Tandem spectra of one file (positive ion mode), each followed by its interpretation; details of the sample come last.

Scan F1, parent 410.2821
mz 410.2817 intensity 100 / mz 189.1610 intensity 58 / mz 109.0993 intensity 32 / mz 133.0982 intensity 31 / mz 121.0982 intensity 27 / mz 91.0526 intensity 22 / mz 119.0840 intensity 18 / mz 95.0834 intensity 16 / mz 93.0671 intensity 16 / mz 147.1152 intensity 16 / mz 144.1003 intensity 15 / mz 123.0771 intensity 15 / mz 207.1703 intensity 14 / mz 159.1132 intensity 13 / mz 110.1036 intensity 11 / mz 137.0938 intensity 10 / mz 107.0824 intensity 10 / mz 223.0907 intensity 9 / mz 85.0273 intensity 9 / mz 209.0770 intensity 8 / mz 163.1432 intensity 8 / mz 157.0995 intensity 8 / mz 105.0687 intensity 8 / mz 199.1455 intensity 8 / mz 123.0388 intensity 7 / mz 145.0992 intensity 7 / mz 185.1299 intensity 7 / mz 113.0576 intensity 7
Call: No formula scored well. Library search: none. Observed at 360 s.

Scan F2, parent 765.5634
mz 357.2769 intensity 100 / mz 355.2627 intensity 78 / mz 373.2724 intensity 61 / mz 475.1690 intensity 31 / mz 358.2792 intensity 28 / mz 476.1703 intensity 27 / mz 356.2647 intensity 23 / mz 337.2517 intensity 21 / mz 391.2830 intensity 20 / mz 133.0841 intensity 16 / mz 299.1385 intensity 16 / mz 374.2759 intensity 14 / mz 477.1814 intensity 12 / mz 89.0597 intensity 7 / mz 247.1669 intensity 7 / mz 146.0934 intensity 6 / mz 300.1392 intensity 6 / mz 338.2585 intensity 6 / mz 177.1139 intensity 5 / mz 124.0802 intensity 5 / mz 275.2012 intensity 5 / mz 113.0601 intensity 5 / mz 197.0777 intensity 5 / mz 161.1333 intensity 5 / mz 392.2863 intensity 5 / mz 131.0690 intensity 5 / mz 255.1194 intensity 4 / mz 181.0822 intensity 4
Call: Small ions: 113.0601 C6H9O2+, 89.0597 C4H9O2+. No formula scored well. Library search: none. Observed at 366 s.

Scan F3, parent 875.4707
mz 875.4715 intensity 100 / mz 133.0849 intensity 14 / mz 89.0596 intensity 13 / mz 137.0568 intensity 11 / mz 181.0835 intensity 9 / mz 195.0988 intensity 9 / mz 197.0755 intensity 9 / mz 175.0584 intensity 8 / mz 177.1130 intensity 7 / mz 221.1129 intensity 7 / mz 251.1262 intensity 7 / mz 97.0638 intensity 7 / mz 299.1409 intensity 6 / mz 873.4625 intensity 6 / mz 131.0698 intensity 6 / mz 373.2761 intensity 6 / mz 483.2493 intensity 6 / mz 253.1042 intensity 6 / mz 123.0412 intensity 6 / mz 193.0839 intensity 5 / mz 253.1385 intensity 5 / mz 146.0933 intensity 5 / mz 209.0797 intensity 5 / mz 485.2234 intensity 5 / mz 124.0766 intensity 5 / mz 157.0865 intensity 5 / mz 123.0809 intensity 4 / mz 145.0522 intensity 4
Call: Likely formula C45H72O15 ([M+Na]+, ion C45H72NaO15+). Another ion of the same compound would help confirm this. Observed at 370 s.
Peak formulas, by exact mass: 875.4715: precursor | 485.2234: C20H37O13+ | 299.1409: C20H20NaO+ | 253.1042: C11H18NaO5+ | 251.1262: C12H20NaO4+ | 195.0988: C9H16NaO3+ | 193.0839: C9H14NaO3+ | 181.0835: C8H14NaO3+ | 177.1130: C8H17O4+ | 175.0584: C5H12NaO5+ | 157.0865: C8H13O3+ | 137.0568: C6H10NaO2+ | 131.0698: C6H11O3+ | 123.0809: C8H11O+ | 123.0412: C5H8NaO2+ | 89.0596: C4H9O2+

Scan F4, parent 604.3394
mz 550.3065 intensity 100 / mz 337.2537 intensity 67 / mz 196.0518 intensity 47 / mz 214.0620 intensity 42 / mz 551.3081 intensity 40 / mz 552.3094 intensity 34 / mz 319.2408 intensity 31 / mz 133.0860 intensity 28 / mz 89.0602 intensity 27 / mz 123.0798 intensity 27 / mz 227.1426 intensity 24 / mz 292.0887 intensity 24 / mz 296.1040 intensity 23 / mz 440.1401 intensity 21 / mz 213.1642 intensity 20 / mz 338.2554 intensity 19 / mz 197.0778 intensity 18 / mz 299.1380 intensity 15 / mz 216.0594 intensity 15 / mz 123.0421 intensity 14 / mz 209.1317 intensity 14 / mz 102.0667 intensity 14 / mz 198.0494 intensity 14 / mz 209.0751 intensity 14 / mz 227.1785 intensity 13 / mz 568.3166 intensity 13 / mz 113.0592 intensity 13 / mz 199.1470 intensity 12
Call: Mass differences fit 2 H2O to 568.3166, 3 H2O to 550.3065. Small ions: 133.0860 C6H13O3+, 89.0602 C4H9O2+. Possible markers: 133.0860 (polyethylene glycol unit), 89.0602 (polyethylene glycol unit). No formula scored well. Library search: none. Observed at 371 s.

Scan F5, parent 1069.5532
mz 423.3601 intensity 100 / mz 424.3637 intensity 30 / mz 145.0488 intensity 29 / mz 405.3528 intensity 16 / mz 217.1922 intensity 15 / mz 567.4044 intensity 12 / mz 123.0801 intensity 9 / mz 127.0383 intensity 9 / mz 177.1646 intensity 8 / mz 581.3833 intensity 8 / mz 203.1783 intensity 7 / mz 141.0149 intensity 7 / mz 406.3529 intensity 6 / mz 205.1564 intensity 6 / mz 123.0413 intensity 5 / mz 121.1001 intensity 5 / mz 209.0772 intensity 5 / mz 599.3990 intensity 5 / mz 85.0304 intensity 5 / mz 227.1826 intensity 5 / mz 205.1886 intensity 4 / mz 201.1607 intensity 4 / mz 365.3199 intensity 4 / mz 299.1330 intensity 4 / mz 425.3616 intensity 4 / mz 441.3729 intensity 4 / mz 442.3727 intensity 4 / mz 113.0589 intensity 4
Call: No formula scored well. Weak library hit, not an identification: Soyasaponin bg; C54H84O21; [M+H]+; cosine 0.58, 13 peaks. Observed at 367 s.

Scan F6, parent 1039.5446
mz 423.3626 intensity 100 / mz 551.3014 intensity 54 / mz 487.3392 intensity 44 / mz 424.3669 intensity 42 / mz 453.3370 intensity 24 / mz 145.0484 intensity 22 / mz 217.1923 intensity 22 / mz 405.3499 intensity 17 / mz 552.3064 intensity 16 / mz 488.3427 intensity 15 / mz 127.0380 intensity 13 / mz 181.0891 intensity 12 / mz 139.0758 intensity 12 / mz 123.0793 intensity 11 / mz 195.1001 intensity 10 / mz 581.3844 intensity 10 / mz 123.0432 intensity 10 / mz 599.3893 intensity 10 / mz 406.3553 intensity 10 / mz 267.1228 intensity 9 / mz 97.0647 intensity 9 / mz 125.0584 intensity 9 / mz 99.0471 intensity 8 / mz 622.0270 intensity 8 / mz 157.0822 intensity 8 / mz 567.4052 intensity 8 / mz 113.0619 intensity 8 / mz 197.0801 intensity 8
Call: The ion is C53H83O20+. This scan alone may not settle the call. Observed at 372 s.

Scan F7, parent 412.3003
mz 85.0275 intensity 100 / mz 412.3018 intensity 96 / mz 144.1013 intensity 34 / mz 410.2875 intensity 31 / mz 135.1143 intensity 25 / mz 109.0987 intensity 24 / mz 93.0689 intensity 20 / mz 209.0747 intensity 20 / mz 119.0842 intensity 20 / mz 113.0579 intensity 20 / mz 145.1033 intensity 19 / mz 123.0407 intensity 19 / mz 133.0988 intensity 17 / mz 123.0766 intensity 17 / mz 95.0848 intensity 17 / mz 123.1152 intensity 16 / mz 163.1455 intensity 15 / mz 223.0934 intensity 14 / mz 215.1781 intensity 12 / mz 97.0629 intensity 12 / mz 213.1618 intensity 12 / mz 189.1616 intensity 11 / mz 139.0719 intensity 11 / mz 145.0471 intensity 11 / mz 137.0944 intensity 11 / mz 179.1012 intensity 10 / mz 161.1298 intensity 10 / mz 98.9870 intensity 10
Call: Small ions: 95.0848 C7H11+. No formula scored well. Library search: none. Observed at 362 s.

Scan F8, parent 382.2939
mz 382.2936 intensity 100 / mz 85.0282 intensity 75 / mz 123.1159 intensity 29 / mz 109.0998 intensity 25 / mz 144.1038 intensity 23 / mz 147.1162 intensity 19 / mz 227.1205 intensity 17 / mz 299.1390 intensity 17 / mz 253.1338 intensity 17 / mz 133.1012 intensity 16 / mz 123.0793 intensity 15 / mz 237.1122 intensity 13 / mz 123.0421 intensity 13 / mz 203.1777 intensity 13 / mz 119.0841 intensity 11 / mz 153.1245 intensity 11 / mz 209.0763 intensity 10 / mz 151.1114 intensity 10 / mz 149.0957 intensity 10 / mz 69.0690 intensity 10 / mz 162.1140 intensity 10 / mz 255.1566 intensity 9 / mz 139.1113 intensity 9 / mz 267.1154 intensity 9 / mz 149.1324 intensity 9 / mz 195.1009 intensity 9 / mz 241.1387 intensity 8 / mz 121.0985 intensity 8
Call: Tentative composition C22H40NO4+. Observed at 369 s.

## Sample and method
Source: Homo sapiens
Acquired on: maXis
Preparation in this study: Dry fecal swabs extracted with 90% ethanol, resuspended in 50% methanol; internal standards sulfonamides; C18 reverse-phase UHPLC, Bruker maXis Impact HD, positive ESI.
Sample: material: feces (swab extract); extract: 90% ethanol, resuspended in 50% methanol; method: C18 RP-UHPLC, positive ESI, Bruker maXis Impact HD
Study: feeding study
